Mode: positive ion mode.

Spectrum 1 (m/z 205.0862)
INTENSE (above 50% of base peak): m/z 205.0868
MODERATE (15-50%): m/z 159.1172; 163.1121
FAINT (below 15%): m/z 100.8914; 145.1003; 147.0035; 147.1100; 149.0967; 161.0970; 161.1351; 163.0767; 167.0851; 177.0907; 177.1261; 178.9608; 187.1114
Best ion formula, uncertain: C12H13O3+. This scan alone may not settle the call. Observed at 896 s.

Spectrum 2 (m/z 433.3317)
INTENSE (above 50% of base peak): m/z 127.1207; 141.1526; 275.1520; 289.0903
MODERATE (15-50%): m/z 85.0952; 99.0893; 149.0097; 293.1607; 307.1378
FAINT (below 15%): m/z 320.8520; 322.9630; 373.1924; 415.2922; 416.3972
Best ion formula, uncertain: C27H45O4+. This scan alone may not settle the call. Much of the strong signal is not assigned to this ion. Observed at 899 s.

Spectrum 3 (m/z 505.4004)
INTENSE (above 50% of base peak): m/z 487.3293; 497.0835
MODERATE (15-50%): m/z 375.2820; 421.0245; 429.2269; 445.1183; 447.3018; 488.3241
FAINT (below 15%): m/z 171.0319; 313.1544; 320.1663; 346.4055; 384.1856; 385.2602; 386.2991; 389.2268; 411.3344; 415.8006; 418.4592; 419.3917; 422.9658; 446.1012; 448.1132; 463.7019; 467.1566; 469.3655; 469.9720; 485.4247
Best ion formula, uncertain: C30H53N2O4+. This scan alone may not settle the call. Much of the strong signal is not assigned to this ion. Observed at 903 s.

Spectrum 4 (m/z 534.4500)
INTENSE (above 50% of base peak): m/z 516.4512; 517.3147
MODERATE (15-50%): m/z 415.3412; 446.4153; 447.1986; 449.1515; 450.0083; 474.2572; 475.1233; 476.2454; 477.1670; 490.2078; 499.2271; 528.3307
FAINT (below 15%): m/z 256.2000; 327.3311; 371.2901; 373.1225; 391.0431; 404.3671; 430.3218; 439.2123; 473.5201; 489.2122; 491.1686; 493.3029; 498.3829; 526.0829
Best ion formula, uncertain: C33H60NO4+. This scan alone may not settle the call. Observed at 907 s.

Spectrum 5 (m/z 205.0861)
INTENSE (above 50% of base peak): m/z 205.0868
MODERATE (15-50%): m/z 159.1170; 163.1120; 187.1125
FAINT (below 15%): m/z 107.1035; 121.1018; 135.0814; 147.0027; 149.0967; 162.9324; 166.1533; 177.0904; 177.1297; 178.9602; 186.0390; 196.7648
Best ion formula, uncertain: C12H13O3+. This scan alone may not settle the call. Observed at 923 s.

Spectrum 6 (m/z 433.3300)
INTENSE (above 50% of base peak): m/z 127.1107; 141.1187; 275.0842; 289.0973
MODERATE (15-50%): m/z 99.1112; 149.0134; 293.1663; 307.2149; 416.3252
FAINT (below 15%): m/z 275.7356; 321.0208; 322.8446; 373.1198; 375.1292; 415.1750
Best ion formula, uncertain: C27H45O4+. This scan alone may not settle the call. Much of the strong signal is not assigned to this ion. Observed at 925 s.

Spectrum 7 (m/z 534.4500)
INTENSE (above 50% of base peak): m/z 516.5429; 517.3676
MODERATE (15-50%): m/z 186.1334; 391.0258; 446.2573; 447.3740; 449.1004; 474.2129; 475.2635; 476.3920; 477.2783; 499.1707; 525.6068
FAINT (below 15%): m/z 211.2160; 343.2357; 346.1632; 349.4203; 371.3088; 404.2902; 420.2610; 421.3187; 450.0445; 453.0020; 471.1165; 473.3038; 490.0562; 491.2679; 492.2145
Best ion formula, uncertain: C33H60NO4+. This scan alone may not settle the call. Much of the strong signal is not assigned to this ion. Observed at 935 s.

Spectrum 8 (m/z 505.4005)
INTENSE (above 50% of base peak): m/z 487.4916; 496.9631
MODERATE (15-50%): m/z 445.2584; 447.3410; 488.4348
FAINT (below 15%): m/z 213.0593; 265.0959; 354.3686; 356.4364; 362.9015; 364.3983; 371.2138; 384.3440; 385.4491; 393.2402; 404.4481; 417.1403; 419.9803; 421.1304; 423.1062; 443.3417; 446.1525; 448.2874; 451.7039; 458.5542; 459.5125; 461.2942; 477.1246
Best ion formula, uncertain: C30H53N2O4+. This scan alone may not settle the call. Much of the strong signal is not assigned to this ion. Observed at 952 s.

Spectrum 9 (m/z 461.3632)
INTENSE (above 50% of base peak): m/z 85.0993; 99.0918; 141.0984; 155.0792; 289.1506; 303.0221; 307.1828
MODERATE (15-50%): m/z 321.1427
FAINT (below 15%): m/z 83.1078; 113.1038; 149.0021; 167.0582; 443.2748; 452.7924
Ion formula C29H49O4+; adduct and structure open. This scan alone may not settle the call. Much of the strong signal is not assigned to this ion. Observed at 954 s.

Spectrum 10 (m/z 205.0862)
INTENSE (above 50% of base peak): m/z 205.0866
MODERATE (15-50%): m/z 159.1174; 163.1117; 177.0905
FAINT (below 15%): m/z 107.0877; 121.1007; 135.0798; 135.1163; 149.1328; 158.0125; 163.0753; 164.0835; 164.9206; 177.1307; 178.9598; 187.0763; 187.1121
Best ion formula, uncertain: C12H13O3+. This scan alone may not settle the call. Observed at 955 s.

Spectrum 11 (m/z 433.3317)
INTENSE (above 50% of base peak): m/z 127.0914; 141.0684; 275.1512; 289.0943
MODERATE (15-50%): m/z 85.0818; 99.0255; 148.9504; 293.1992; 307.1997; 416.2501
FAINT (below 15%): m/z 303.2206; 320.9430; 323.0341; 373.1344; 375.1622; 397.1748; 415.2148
Best ion formula, uncertain: C27H45O4+. This scan alone may not settle the call. Much of the strong signal is not assigned to this ion. Observed at 961 s.

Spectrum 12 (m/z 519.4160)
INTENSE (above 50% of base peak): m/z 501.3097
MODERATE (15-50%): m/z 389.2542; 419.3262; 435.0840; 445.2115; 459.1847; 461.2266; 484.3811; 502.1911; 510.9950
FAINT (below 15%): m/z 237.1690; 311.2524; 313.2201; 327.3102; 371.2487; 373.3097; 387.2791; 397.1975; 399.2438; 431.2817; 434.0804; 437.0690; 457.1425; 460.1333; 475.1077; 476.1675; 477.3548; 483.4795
Best ion formula, uncertain: C31H55N2O4+. This scan alone may not settle the call. Observed at 969 s.

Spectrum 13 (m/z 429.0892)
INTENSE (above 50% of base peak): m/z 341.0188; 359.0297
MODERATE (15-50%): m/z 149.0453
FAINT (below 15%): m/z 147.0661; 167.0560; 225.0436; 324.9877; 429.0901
Likely siloxane background ion. Confidence 0.95. Observed at 973 s.

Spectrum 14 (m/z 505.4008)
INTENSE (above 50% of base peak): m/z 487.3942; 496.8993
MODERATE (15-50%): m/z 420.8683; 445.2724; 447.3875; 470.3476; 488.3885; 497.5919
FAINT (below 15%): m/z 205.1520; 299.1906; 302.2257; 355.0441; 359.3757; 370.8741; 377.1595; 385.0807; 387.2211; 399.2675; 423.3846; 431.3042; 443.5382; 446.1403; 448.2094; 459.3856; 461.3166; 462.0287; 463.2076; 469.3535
Best ion formula, uncertain: C30H53N2O4+. This scan alone may not settle the call. Observed at 977 s.

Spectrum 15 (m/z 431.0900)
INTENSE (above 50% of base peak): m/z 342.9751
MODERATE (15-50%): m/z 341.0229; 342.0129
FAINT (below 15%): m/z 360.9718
Likely inorganic or metal-containing ion. Confidence 0.80. Observed at 979 s.

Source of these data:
MS platform: LTQ Velos ETD
Run type: blank
Method: LC-MS/MS lipidomics, positive mode
Project: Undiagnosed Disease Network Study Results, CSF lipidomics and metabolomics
